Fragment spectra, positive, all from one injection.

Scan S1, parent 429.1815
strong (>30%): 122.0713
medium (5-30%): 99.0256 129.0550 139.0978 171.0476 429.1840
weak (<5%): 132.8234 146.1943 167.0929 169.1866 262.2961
Fragments with one fitting formula: 139.0978 C6H11N4+, 129.0550 C6H9O3+, 122.0713 C6H8N3+. Retention 1.9 min.

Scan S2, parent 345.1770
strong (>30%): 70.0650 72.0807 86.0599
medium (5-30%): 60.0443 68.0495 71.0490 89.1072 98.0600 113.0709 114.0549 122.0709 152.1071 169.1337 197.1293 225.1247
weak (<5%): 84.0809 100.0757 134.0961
Formula candidates: C14H25N4O6+, score 0.31. Fragments with one fitting formula: 169.1337 C9H17N2O+, 152.1071 C9H14NO+, 122.0709 C6H8N3+, 114.0549 C5H8NO2+, 113.0709 C5H9N2O+, 98.0600 C5H8NO+, 89.1072 C4H13N2+, 86.0599 C4H8NO+, 72.0807 C4H10N+, 71.0490 C4H7O+, 70.0650 C4H8N+, 68.0495 C4H6N+, 60.0443 C2H6NO+. Often a marker: 70.0650 (proline immonium); isomers are possible. Retention 2.1 min.

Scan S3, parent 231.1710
strong (>30%): 86.0963 [C5H12N+] 110.0600 [C6H8NO+]
medium (5-30%): 69.0698 [C5H9+] 72.0808 [C4H10N+] 84.0807 [C5H10N+] 98.0599 [C5H8NO+] 116.0714 [C5H10NO2+] 122.0600 [C7H8NO+]
weak (<5%): 57.0700 [C4H9+] 60.9509 70.0652 [C4H8N+] 128.9469 187.1233 217.2098
C11H23N2O3+; most likely C11H22N2O3 as [M+H]+. No structure assigned. Likely class: Carboxylic acids and derivatives. (p = 0.79). Retention 2.2 min.
Ranked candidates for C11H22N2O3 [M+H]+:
- Leucylvaline, CC(C)CC(N)C(=O)NC(C(=O)O)C(C)C: 10%
- H-Ile-Val-OH, CCC(C)C(N)C(=O)NC(C(=O)O)C(C)C: 5%
- CCCCNCC(=O)NC(C(=O)O)C(C)C: 4%
- other: 81%

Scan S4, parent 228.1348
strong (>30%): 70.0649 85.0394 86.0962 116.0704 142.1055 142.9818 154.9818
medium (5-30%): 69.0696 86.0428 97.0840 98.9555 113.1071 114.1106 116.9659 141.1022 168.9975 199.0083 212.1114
Composition C10H18N3O3+; not identified further. A better scan would help confirm this. Some main peaks are unassigned, so the spectrum may be mixed. Retention 2.2 min.

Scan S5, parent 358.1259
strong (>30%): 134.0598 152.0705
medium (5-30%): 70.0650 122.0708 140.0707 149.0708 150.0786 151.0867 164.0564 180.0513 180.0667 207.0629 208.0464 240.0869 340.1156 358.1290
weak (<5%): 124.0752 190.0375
Mass differences fit H2O to 340.1156. Fragments with one fitting formula: 164.0564 C6H6N5O+, 152.0705 C8H10NO2+, 151.0867 C8H11N2O+, 140.0707 C7H10NO2+, 122.0708 C6H8N3+, 70.0650 C4H8N+. Retention 2.1 min.

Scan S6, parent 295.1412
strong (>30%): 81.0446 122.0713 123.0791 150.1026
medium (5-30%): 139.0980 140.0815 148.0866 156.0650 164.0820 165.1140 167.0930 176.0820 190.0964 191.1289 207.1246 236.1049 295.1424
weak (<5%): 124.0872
Formula candidates: C13H19N4O4+, score 0.19. Fragments with one fitting formula: 167.0930 C7H11N4O+, 150.1026 C8H12N3+, 148.0866 C8H10N3+, 140.0815 C6H10N3O+, 139.0980 C6H11N4+, 122.0713 C6H8N3+, 81.0446 C4H5N2+. Retention 1.9 min.

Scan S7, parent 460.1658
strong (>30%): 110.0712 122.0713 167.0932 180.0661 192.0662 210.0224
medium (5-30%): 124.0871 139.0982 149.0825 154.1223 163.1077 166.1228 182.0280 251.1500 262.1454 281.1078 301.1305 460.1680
Formula candidates: C21H26N5O5S+, score 0.50. If right, neutral C21H25N5O5S, [M+H]+. Assuming C21H26N5O5S+: peaks explained: 251.1500 C12H19N4O2+, 210.0224 C9H8NO3S+, 192.0662 C10H10NO3+, 182.0280 C8H8NO2S+, 180.0661 C9H10NO3+, 167.0932 C7H11N4O+, 166.1228 C10H16NO+, 163.1077 C6H15N2O3+, 154.1223 C9H16NO+, 149.0825 C7H9N4+, 139.0982 C6H11N4+, 124.0871 C6H10N3+, 122.0713 C6H8N3+, 110.0712 C5H8N3+. Retention 2.3 min.

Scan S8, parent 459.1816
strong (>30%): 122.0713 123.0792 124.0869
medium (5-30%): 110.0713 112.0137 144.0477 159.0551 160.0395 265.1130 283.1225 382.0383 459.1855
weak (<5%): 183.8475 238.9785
Formula candidates: C21H27N6O4S+, score 0.37. Fragments with one fitting formula: 124.0869 C6H10N3+, 122.0713 C6H8N3+, 110.0713 C5H8N3+. Often a marker: 110.0713 (histidine immonium); isomers are possible. Retention 1.9 min.

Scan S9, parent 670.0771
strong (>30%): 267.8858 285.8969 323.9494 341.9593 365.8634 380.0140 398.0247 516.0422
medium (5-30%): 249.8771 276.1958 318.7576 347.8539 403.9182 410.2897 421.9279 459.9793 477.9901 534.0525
Likely inorganic or metal-containing ion. (p = 0.65). Retention 1.7 min.

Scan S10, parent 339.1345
strong (>30%): 150.0550 [C8H8NO2+] 190.0866 [C11H12NO2+]
medium (5-30%): 122.0713 123.0788 294.8992
C19H19N2O4+; most likely C19H18N2O4 as [M+H]+. No structure assigned. (p = 0.85). Retention 2.0 min.

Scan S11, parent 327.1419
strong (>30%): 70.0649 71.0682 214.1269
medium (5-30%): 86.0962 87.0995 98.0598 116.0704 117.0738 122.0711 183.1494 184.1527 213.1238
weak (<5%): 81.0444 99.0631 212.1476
Fragments with one fitting formula: 122.0711 C6H8N3+, 116.0704 C5H10NO2+, 98.0598 C5H8NO+, 86.0962 C5H12N+, 70.0649 C4H8N+. Often a marker: 86.0962 (leucine or isoleucine immonium), 70.0649 (proline immonium); isomers are possible. Retention 2.2 min.

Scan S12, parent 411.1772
strong (>30%): 116.0703 [C5H10NO2+] 250.1074 [C13H16NO4+]
medium (5-30%): 70.0648 [C4H8N+] 96.0440 [C5H6NO+] 107.0488 [C7H7O+] 108.0438 [C6H6NO+] 114.0546 [C5H8NO2+] 136.0754 [C8H10NO+] 147.0438 [C9H7O2+] 148.0758 [C9H10NO+] 187.0753 [C12H11O2+] 212.0920 [C10H14NO4+] 214.0859 [C13H12NO2+] 232.0966 [C13H14NO3+] 251.1029 [C12H15N2O4+] 279.1347 [C14H19N2O4+] 357.1452 [C19H21N2O5+] 375.1561 [C19H23N2O6+]
Best ion formula, uncertain: C19H27N2O8+. (p = 0.58). Retention 2.0 min.
Ranked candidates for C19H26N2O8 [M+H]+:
- O=C(O)C1CCCN1C(=O)C(Cc1ccc(O)cc1)NCC1(O)OCC(O)C1O (in silico): 15%
- other: 85%

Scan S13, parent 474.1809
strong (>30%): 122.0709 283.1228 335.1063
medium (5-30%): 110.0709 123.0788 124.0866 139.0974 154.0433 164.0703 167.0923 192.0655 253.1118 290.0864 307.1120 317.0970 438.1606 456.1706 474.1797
Formula candidates: C20H22F2N9O3+, score 0.82; C22H28N5O5S+, score 0.18. If right, neutral C20H21F2N9O3, [M+H]+. Assuming C20H22F2N9O3+: assigned ions: 456.1706 C20H20F2N9O2+, 438.1606 C20H18F2N9O+, 307.1120 C13H13F2N6O+, 283.1228 C10H13F2N8+, 192.0655 C10H10NO3+, 167.0923 C7H11N4O+, 164.0703 C9H10NO2+, 139.0974 C6H11N4+, 124.0866 C6H10N3+, 122.0709 C6H8N3+, 110.0709 C5H8N3+. Mass differences fit H2O to 456.1706. Retention 1.8 min.

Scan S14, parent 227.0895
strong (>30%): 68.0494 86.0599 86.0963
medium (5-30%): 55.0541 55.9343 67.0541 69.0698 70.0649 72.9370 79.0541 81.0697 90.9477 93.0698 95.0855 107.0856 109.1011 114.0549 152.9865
Fragments with one fitting formula: 109.1011 C8H13+, 107.0856 C8H11+, 95.0855 C7H11+, 93.0698 C7H9+, 86.0599 C4H8NO+, 81.0697 C6H9+, 79.0541 C6H7+, 70.0649 C4H8N+, 69.0698 C5H9+, 68.0494 C4H6N+, 67.0541 C5H7+, 55.0541 C4H7+. Retention 2.2 min.

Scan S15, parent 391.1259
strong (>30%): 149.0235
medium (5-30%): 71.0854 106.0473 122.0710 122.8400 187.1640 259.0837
Formula candidates: C17H19N4O7+, score 0.48. Mass differences fit C5H8O4 to 259.0837. Fragments with one fitting formula: 122.0710 C6H8N3+, 71.0854 C5H11+. Retention 2.3 min.

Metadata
Organism or sample type: Burkholderia
Mass spectrometer: Orbitrap ID-X
Preparation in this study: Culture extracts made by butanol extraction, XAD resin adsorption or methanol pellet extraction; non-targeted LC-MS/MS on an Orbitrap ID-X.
Method: Orbitrap ID-X LC-MS/MS
Extract: butanol
Medium: M9
Project: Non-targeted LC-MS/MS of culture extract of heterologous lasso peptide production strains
